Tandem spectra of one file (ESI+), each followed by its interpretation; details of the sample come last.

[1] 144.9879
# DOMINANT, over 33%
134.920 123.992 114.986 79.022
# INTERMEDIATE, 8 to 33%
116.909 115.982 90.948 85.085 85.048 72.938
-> Unknown. Observed at 104 s.

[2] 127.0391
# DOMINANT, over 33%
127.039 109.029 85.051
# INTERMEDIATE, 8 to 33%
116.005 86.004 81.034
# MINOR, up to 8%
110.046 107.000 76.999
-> Composition C6H7O3+; not identified further. Observed at 90 s.

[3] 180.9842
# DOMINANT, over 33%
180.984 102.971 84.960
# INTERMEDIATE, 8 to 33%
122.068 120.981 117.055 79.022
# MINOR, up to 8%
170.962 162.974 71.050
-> Reads as calcium adduct ion (CaC3H9O4S+). (p = 0.82). Observed at 96 s.

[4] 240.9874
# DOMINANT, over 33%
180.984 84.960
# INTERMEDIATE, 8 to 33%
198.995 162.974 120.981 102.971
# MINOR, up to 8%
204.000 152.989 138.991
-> Reads as inorganic or metal-containing ion. (p = 0.80). Observed at 81 s.

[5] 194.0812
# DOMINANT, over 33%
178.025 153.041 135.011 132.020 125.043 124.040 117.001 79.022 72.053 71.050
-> Ion C10H12NO3+, likely [M+H]+ of C10H11NO3; structure open. Much of the strong signal is not assigned to this ion. Observed at 104 s.

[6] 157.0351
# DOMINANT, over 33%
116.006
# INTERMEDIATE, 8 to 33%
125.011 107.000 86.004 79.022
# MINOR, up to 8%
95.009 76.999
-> Best ion formula, uncertain: C4H13O2S2+. The call may need more than this one scan. Much of the strong signal is not assigned to this ion. Observed at 79 s.

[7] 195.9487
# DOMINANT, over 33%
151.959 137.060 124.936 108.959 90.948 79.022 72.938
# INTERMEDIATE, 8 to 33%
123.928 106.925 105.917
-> Reads as inorganic or metal-containing ion. (p = 0.80). Observed at 90 s.

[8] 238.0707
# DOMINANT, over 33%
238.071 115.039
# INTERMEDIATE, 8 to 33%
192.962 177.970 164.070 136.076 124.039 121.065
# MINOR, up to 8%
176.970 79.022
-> Best ion formula, uncertain: C11H12NO5+. (p = 0.63). Observed at 101 s.
Candidates for C11H13NO6 [M+H-H2O]+, with the chance of each: ribosylnicotinic acid, O=C([O-])c1ccc[n+](C2OC(CO)C(O)C2O)c1, p=30%; none of these, p=70%

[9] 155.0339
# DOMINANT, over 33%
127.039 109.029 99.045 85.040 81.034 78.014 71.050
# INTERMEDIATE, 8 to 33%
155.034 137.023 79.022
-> Precursor loses H2O to 137.023, CO to 127.039, CH2O2 to 109.029, C2H2O3 to 81.034. Low-mass fragments fit 127.039 C6H7O3+, 109.029 C6H5O2+, 99.045 C5H7O2+, 85.040 C3H5N2O+, 81.034 C5H5O+. Observed at 97 s.

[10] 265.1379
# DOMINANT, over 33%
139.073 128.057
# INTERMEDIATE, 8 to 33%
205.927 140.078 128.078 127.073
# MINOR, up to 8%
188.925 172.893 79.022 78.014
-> Tentatively Nc1nc(N)nc(NCNc2nc(N)nc(N)n2)n1 (C7H12N12, [M+H]+). (p = 0.62). Observed at 103 s.
Candidates for C7H12N12 [M+H]+, with the chance of each: Nc1nc(N)nc(NCNc2nc(N)nc(N)n2)n1, p=62%; none of these, p=38%

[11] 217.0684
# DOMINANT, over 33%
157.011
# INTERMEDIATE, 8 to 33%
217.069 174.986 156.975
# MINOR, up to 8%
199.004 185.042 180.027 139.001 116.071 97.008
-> Best ion formula, uncertain: C7H14NaO6+. The call may need more than this one scan. (p = 0.62). Observed at 94 s.

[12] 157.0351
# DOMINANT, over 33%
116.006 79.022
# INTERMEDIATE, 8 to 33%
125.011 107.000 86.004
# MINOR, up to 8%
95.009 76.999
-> Best ion formula, uncertain: C4H13O2S2+. The call may need more than this one scan. Much of the strong signal is not assigned to this ion. Observed at 103 s.

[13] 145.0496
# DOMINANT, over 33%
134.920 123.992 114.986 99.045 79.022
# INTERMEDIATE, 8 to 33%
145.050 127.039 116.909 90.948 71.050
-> Composition C6H9O4+; not identified further. Much of the strong signal is not assigned to this ion. Observed at 94 s.

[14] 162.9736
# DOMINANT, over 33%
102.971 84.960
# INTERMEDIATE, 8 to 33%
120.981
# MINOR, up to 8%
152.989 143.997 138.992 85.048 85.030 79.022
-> Reads as inorganic or metal-containing ion. (p = 0.80). Observed at 85 s.

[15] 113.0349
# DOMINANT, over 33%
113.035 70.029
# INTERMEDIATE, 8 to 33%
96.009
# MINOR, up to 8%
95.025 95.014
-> [M+H]+ of C4H4N2O2, probably Uracil, O=c1cc[nH]c(=O)[nH]1. Likely class: Diazines. (p = 0.80). Observed at 89 s.
Candidates for C4H4N2O2 [M+H]+, with the chance of each: Uracil, O=c1cc[nH]c(=O)[nH]1, p=80%; none of these, p=20%

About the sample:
Species named by the depositors: Streptomyces
MS platform: Q Exactive
Study design: Streptomyces species, including clavulanic acid producers, were grown on solid media and extracted with methanol (M) or PBS. Extracts were compared by untargeted LC-MS/MS to link metabolites to biosynthetic gene clusters. Runs include overexpression and knockout strains versus wild type, several media, environmental samples, media controls and blanks.
Genotype: wild type
Extract: methanol
Dataset: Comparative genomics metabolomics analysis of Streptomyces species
